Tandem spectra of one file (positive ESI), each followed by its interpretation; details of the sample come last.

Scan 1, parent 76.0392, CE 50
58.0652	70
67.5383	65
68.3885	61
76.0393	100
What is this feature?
Best ion formula, uncertain: C2H6NO2+. This scan alone may not settle the call. Some main peaks are unassigned, so the spectrum may be mixed. It comes off at 19.1 min.

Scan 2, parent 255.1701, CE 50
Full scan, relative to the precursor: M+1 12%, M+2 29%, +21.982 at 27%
69.0703	52	C5H9+ (loss of C8H14N2O3)
70.0651	70	C4H8N+ (loss of C9H15NO3)
86.0964	100	C5H12N+ (loss of C8H11NO3)
121.1060	43
133.1433	40
210.1287	68
242.2884	41
255.1706	52	precursor
What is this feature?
Best ion formula, uncertain: C13H23N2O3+. This scan alone may not settle the call. (p = 0.84). It comes off at 19.1 min.

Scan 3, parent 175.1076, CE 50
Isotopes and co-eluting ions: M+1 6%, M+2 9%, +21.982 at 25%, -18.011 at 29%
47.8027	23
84.0809	100	C5H10N+ (loss of C2H5NO3)
89.5670	20
93.3032	22
112.0757	79	C6H10NO+ (loss of CH5NO2)
124.8462	22
Best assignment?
Ion formula C7H15N2O3+; adduct and structure open. Likely class: Carboxylic acids and derivatives. (p = 0.99). It comes off at 19.1 min.

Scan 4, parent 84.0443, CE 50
50.2693	12
56.0494	83	C3H6N+ (loss of CO)
76.7234	10
84.0443	100	precursor
Best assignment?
Ion formula C4H6NO+; adduct and structure open. This scan alone may not settle the call. (p = 0.98) The spectrum may be mixed. It comes off at 19.1 min.

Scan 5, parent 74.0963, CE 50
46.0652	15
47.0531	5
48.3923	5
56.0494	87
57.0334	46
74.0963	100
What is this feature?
Best ion formula, uncertain: C4H12N+. The spectrum may be mixed. It comes off at 19.1 min.

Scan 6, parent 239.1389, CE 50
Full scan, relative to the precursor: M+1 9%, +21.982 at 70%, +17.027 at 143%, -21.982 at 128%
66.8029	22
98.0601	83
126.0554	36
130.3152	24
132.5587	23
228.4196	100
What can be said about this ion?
C12H19N2O3+; most likely C12H18N2O3 as [M+H]+. No structure assigned. Some main peaks are unassigned, so the spectrum may be mixed. It comes off at 19.1 min.

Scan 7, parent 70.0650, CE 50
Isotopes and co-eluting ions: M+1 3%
43.0541	1	C3H7+ (loss of HCN)
68.0494	1
70.0651	100	precursor
Best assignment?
Ion formula C4H8N+; adduct and structure open. (p = 0.99). It comes off at 19.2 min.

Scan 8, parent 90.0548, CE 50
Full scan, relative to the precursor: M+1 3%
44.0494	100	C2H6N+ (loss of CH2O2)
72.0808	3
90.0550	5	precursor
Best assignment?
Tentatively Alanine, CC(N)C(=O)O (C3H7NO2, [M+H]+). Likely class: Carboxylic acids and derivatives. (p = 0.51). It comes off at 19.2 min.
Structure candidates for C3H7NO2 [M+H]+, most likely first: Alanine, CC(N)C(=O)O (51%); Sarcosine, CNCC(=O)O (13%); other (36%)

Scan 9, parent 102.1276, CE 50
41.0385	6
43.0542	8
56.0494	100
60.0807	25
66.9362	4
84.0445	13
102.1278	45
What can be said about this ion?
C6H16N+; most likely C6H15N as [M+H]+. No structure assigned. The spectrum may be mixed. It comes off at 19.2 min.

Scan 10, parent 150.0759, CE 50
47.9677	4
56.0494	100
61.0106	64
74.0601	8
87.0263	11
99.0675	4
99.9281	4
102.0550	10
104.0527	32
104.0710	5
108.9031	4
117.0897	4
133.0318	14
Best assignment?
C5H12NO4+; most likely C5H11NO4 as [M+H]+. No structure assigned. Some main peaks are unassigned, so the spectrum may be mixed. The spectrum may be mixed. It comes off at 19.2 min.

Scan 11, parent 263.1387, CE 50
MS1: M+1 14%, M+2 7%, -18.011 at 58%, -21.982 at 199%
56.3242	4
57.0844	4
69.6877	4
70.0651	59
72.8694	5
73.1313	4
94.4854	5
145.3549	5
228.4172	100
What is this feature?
Ion formula C14H19N2O3+; adduct and structure open. This scan alone may not settle the call. Some main peaks are unassigned, so the spectrum may be mixed. It comes off at 19.2 min.

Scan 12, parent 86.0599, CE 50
41.0385	27	C3H5+ (loss of CH3NO)
42.0337	6	C2H4N+ (loss of C2H4O)
43.0542	30	C3H7+ (loss of HNCO)
44.0494	100	C2H6N+ (loss of C2H2O)
57.0574	6
58.0650	3
69.0334	4	C4H5O+ (loss of NH3)
69.0698	36
86.0601	15	precursor
Identity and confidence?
C4H8NO+; most likely C4H7NO as [M+H]+. No structure assigned. (p = 0.90) The spectrum may be mixed. It comes off at 19.2 min.
Structure candidates for C4H7NO [M+H]+, most likely first: pyrrolidin-3-one, O=C1CCNC1 (10%); 2-methylazetidin-3-one, CC1NCC1=O (3%); other (87%)

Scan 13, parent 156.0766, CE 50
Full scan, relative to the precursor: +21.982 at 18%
42.2796	17
77.8079	16
90.4399	17
110.0712	100	C5H8N3+ (loss of CH2O2)
111.1678	15
What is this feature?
C6H10N3O2+; most likely C6H9N3O2 as [M+H]+. No structure assigned. This scan alone may not settle the call. (p = 0.80). It comes off at 19.2 min.
Structure candidates for C6H9N3O2 [M+H]+, most likely first: histidine, NC(Cc1c[nH]cn1)C(=O)O (33%); other (67%)

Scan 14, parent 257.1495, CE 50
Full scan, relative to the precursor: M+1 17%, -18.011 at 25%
70.0651	40	C4H8N+ (loss of C8H13NO4)
98.0601	100	C5H8NO+ (loss of C7H13NO3)
98.0964	97	C6H12N+ (loss of C6H9NO4)
126.0552	19	C6H8NO2+ (loss of C6H13NO2)
197.2410	6
Annotation?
C12H21N2O4+; most likely C12H20N2O4 as [M+H]+. No structure assigned. (p = 0.89). It comes off at 19.2 min.

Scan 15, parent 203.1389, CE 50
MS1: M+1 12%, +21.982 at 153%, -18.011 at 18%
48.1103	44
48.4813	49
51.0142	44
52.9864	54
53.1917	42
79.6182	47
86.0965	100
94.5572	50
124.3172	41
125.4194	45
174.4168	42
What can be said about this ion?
Ion formula C9H19N2O3+; adduct and structure open. This scan alone may not settle the call. Some main peaks are unassigned, so the spectrum may be mixed. It comes off at 19.2 min.

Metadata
Mass spectrometer: Thermo Orbitrap Exploris 240
Run type: blank
Sample: material: Bacterial cells
Study: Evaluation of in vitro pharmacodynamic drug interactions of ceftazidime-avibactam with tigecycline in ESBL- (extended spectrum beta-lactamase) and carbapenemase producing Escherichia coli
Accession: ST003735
